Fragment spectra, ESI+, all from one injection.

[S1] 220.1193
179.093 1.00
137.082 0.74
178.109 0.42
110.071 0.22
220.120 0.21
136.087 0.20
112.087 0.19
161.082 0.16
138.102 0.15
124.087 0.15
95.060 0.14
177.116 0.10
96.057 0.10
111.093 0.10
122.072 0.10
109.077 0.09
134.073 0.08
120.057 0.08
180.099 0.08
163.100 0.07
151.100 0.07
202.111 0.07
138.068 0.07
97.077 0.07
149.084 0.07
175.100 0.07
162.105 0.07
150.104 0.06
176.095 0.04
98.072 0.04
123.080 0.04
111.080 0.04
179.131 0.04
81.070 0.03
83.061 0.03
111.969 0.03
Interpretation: Tentative composition C10H14N5O+. Eluted at 9.3 min.
Peak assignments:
- 220.120 precursor
- 179.093 C8H11N4O+ loss of C2H3N
- 178.109 C8H12N5+ loss of C2H2O
- 177.116 C9H13N4+ loss of HNCO
- 161.082 C8H9N4+ loss of C2H5NO
- 138.102 C7H12N3+ loss of C3H2N2O
- 138.068 C6H8N3O+ loss of C4H6N2
- 137.082 C6H9N4+ loss of C4H5NO
- 136.087 C7H10N3+ loss of C3H4N2O
- 124.087 C6H10N3+ loss of C4H4N2O
- 122.072 C6H8N3+ loss of C4H6N2O
- 112.087 C5H10N3+ loss of C5H4N2O
- 111.093 C6H11N2+ loss of C4H3N3O
- 110.071 C5H8N3+ loss of C5H6N2O
- 109.077 C6H9N2+ loss of C4H5N3O
- 97.077 C5H9N2+ loss of C5H5N3O
- 96.057 C4H6N3+ loss of C6H8N2O
- 95.060 C5H7N2+ loss of C5H7N3O

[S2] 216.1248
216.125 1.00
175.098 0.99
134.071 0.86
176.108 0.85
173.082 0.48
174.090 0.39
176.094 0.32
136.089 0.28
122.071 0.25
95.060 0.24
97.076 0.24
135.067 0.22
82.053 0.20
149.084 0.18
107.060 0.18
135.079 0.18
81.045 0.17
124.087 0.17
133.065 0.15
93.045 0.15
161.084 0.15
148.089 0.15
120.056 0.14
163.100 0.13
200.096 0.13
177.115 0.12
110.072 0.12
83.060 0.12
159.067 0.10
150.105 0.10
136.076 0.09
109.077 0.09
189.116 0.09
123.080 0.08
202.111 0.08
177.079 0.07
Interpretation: Tentative composition C9H15N5Na+. This ion alone may not settle the call. Eluted at 9.4 min.
Peak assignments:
- 175.098 C9H11N4+ loss of H4NNa
- 161.084 C8H9N4+ loss of CH6NNa
- 149.084 C7H9N4+ loss of C2H6NNa
- 136.089 C7H10N3+ loss of C2H5N2Na
- 135.067 C6H7N4+ loss of C3H8NNa
- 134.071 C7H8N3+ loss of C2H7N2Na
- 124.087 C6H10N3+ loss of C3H5N2Na
- 122.071 C6H8N3+ loss of C3H7N2Na
- 120.056 C6H6N3+ loss of C3H9N2Na
- 110.072 C5H8N3+ loss of C4H7N2Na
- 109.077 C6H9N2+ loss of C3H6N3Na
- 107.060 C6H7N2+ loss of C3H8N3Na
- 97.076 C5H9N2+ loss of C4H6N3Na
- 95.060 C5H7N2+ loss of C4H8N3Na
- 93.045 C5H5N2+ loss of C4H10N3Na
- 83.060 C4H7N2+ loss of C5H8N3Na
- 81.045 C4H5N2+ loss of C5H10N3Na

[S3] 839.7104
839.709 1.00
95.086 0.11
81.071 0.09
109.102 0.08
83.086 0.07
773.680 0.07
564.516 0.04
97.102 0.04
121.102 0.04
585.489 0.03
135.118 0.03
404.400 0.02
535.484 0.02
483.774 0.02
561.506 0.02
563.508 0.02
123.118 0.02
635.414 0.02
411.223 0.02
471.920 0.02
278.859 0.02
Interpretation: Tentative composition C52H96NaO6+. Eluted at 9.3 min.
Peak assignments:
- 839.709 precursor
- 563.508 C36H67O4+
- 535.484 C36H64NaO+
- 135.118 C10H15+
- 123.118 C9H15+
- 121.102 C9H13+
- 109.102 C8H13+
- 97.102 C7H13+
- 95.086 C7H11+
- 83.086 C6H11+
- 81.071 C6H9+

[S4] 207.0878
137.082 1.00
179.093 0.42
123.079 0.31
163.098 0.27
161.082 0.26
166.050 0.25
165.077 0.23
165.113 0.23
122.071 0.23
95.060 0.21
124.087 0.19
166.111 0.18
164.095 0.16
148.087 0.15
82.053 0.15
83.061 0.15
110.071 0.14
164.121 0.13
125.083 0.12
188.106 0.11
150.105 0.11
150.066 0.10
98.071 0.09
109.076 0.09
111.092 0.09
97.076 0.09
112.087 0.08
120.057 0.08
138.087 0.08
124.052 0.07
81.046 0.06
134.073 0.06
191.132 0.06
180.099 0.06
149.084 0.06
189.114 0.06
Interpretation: Tentative composition C9H11N4O2+. Eluted at 9.3 min.
Peak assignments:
- 179.093 C8H11N4O+ loss of CO
- 165.077 C7H9N4O+ loss of C2H2O
- 163.098 C8H11N4+ loss of CO2
- 161.082 C8H9N4+ loss of CH2O2
- 150.066 C7H8N3O+ loss of C2H3NO
- 148.087 C8H10N3+ loss of CHNO2
- 137.082 C6H9N4+ loss of C3H2O2
- 124.087 C6H10N3+ loss of C3HNO2
- 122.071 C6H8N3+ loss of C3H3NO2
- 111.092 C6H11N2+ loss of C3N2O2
- 110.071 C5H8N3+ loss of C4H3NO2
- 109.076 C6H9N2+ loss of C3H2N2O2
- 98.071 C4H8N3+ loss of C5H3NO2
- 97.076 C5H9N2+ loss of C4H2N2O2
- 95.060 C5H7N2+ loss of C4H4N2O2
- 83.061 C4H7N2+ loss of C5H4N2O2
- 81.046 C4H5N2+ loss of C5H6N2O2

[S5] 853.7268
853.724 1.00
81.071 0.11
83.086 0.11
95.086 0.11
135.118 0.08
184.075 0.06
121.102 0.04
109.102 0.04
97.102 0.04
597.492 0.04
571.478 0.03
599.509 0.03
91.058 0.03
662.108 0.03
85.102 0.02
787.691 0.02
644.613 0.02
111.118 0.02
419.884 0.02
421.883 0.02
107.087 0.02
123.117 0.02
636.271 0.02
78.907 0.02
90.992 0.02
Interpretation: Small ions: 135.118 C10H15+, 123.117 C9H15+, 121.102 C9H13+, 111.118 C8H15+, 109.102 C8H13+, 107.087 C8H11+, 97.102 C7H13+, 95.086 C7H11+, 85.102 C6H13+, 83.086 C6H11+, 81.071 C6H9+. Eluted at 9.4 min.

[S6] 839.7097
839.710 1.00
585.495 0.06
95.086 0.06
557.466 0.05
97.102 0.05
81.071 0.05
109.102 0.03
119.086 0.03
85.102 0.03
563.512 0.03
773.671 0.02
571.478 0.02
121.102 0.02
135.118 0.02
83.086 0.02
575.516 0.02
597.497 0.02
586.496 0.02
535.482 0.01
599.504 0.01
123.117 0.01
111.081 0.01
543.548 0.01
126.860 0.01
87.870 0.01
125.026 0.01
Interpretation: Ion formula C52H96NaO6+; adduct and structure open. This ion alone may not settle the call. Eluted at 9.4 min.
Peak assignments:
- 839.710 precursor
- 575.516 C39H68NaO+
- 571.478 C37H63O4+
- 563.512 C38H68NaO+
- 535.482 C36H64NaO+
- 135.118 C10H15+
- 123.117 C9H15+
- 121.102 C9H13+
- 119.086 C9H11+
- 111.081 C7H11O+
- 109.102 C8H13+
- 97.102 C7H13+
- 95.086 C7H11+
- 85.102 C6H13+
- 83.086 C6H11+
- 81.071 C6H9+

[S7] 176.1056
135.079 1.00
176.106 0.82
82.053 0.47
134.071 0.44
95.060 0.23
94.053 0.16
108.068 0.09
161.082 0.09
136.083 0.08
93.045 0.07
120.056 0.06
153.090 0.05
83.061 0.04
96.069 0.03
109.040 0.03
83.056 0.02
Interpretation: Tentative composition C9H15NNaO+. This ion alone may not settle the call. Eluted at 9.4 min.

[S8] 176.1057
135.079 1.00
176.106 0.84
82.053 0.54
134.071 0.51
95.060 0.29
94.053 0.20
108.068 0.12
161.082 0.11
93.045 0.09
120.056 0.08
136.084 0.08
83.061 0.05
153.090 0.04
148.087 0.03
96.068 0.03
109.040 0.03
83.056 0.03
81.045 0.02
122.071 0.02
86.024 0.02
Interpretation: Tentative composition C9H15NNaO+. This ion alone may not settle the call. Eluted at 9.3 min.

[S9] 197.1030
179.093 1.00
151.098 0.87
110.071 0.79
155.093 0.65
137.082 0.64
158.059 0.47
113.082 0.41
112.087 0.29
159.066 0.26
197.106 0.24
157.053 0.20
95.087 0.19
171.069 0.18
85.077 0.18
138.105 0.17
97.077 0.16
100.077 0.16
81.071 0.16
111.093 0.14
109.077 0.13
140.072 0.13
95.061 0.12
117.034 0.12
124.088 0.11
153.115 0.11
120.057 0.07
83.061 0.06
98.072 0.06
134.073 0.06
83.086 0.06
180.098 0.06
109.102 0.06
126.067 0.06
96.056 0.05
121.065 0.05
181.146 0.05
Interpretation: Ion C8H13N4O2+, likely [M+H]+ of C8H12N4O2; structure open. Eluted at 9.4 min.
Chance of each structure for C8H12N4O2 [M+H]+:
- 2-acetamido-3-(1H-imidazol-5-yl)propanamide, CC(=O)NC(Cc1cnc[nH]1)C(N)=O: 0.09
- N-acetyl-2-amino-3-(1H-imidazol-5-yl)propanamide, CC(=O)NC(=O)C(N)Cc1cnc[nH]1: 0.06
- CC(=N)NC(Cc1cnc[nH]1)C(=O)O (in silico): 0.03
- something else: 0.82
Peak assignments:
- 179.093 C8H11N4O+ loss of H2O
- 155.093 C6H11N4O+ loss of C2H2O
- 153.115 C7H13N4+ loss of CO2
- 151.098 C7H11N4+ loss of CH2O2
- 140.072 C7H10NO2+ loss of CH3N3
- 137.082 C6H9N4+ loss of C2H4O2
- 134.073 C7H8N3+ loss of CH5NO2
- 113.082 C4H9N4+ loss of C4H4O2
- 112.087 C5H10N3+ loss of C3H3NO2
- 111.093 C6H11N2+ loss of C2H2N2O2
- 110.071 C5H8N3+ loss of C3H5NO2
- 109.077 C6H9N2+ loss of C2H4N2O2
- 100.077 C5H10NO+ loss of C3H3N3O
- 98.072 C4H8N3+ loss of C4H5NO2
- 97.077 C5H9N2+ loss of C3H4N2O2
- 96.056 C4H6N3+ loss of C4H7NO2
- 95.061 C5H7N2+ loss of C3H6N2O2
- 85.077 C4H9N2+ loss of C4H4N2O2
- 83.086 C6H11+ loss of C2H2N4O2
- 83.061 C4H7N2+ loss of C4H6N2O2
- 81.071 C6H9+ loss of C2H4N4O2

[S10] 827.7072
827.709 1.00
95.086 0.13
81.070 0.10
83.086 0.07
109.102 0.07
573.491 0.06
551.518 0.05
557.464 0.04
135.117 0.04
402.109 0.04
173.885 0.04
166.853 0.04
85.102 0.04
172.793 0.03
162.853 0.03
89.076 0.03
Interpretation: Small ions: 135.117 C10H15+, 109.102 C8H13+, 95.086 C7H11+, 85.102 C6H13+, 83.086 C6H11+. Eluted at 9.4 min.

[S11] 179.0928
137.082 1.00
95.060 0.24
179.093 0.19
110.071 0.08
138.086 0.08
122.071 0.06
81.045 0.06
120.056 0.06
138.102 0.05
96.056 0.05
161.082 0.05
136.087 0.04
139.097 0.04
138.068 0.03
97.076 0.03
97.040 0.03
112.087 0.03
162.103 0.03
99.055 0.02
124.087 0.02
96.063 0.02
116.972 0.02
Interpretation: Ion C8H11N4O+, likely [M+H]+ of C8H10N4O; structure open. Eluted at 9.3 min.
Peak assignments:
- 179.093 precursor
- 161.082 C8H9N4+ loss of H2O
- 137.082 C6H9N4+ loss of C2H2O
- 136.087 C7H10N3+ loss of HNCO
- 122.071 C6H8N3+ loss of C2H3NO
- 120.056 C6H6N3+ loss of C2H5NO
- 110.071 C5H8N3+ loss of C3H3NO
- 96.056 C4H6N3+ loss of C4H5NO
- 95.060 C5H7N2+ loss of C3H4N2O
- 81.045 C4H5N2+ loss of C4H6N2O

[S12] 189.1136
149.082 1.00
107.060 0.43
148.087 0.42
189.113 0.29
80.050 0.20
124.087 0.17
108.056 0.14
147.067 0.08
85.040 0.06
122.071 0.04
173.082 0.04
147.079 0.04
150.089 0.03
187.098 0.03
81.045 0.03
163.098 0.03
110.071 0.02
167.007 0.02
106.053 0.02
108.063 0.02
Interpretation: Tentative composition C10H13N4+. This scan alone may not settle the call. Eluted at 9.5 min.
Peak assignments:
- 189.113 precursor
- 173.082 C9H9N4+ loss of CH4
- 149.082 C7H9N4+ loss of C3H4
- 148.087 C8H10N3+ loss of C2H3N
- 147.067 C7H7N4+ loss of C3H6
- 124.087 C6H10N3+ loss of C4H3N
- 122.071 C6H8N3+ loss of C4H5N
- 108.056 C5H6N3+ loss of C5H7N
- 107.060 C6H7N2+ loss of C4H6N2
- 80.050 C5H6N+ loss of C5H7N3

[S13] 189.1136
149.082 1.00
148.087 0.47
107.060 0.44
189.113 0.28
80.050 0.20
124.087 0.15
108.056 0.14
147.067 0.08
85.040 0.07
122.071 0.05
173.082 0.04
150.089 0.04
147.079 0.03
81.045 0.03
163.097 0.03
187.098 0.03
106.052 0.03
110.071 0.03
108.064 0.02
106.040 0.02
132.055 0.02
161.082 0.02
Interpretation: Tentative composition C10H13N4+. This scan alone may not settle the call. Eluted at 9.4 min.
Peak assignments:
- 189.113 precursor
- 173.082 C9H9N4+ loss of CH4
- 149.082 C7H9N4+ loss of C3H4
- 148.087 C8H10N3+ loss of C2H3N
- 147.067 C7H7N4+ loss of C3H6
- 124.087 C6H10N3+ loss of C4H3N
- 122.071 C6H8N3+ loss of C4H5N
- 108.056 C5H6N3+ loss of C5H7N
- 107.060 C6H7N2+ loss of C4H6N2
- 80.050 C5H6N+ loss of C5H7N3

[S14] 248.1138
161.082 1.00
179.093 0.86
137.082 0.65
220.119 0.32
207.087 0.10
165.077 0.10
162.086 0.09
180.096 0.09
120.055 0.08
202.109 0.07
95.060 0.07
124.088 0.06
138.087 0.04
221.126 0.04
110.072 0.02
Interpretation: Tentative composition C11H14N5O2+. Eluted at 9.4 min.
Peak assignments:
- 220.119 C10H14N5O+ loss of CO
- 207.087 C9H11N4O2+ loss of C2H3N
- 202.109 C10H12N5+ loss of CH2O2
- 179.093 C8H11N4O+ loss of C3H3NO
- 165.077 C7H9N4O+ loss of C4H5NO
- 161.082 C8H9N4+ loss of C3H5NO2
- 137.082 C6H9N4+ loss of C5H5NO2
- 120.055 C6H6N3+ loss of C5H8N2O2
- 95.060 C5H7N2+ loss of C6H7N3O2

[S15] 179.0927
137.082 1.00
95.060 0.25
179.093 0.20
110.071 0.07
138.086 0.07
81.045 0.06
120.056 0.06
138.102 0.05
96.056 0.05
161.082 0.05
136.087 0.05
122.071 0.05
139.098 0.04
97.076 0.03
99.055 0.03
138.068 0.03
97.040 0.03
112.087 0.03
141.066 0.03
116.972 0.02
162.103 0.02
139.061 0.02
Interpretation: Ion C8H11N4O+, likely [M+H]+ of C8H10N4O; structure open. Eluted at 9.4 min.
Peak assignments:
- 179.093 precursor
- 161.082 C8H9N4+ loss of H2O
- 137.082 C6H9N4+ loss of C2H2O
- 136.087 C7H10N3+ loss of HNCO
- 122.071 C6H8N3+ loss of C2H3NO
- 120.056 C6H6N3+ loss of C2H5NO
- 110.071 C5H8N3+ loss of C3H3NO
- 96.056 C4H6N3+ loss of C4H5NO
- 95.060 C5H7N2+ loss of C3H4N2O
- 81.045 C4H5N2+ loss of C4H6N2O

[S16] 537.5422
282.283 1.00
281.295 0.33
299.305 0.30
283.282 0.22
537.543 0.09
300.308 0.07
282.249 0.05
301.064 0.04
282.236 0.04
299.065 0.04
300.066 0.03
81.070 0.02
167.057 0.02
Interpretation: Ion formula C34H69N2O2+; adduct and structure open. This scan alone may not settle the call. Eluted at 9.3 min.

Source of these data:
Instrument: Q Exactive
Sample metadata: run type: blank
Data set: hair follicles propimycin detection
MassIVE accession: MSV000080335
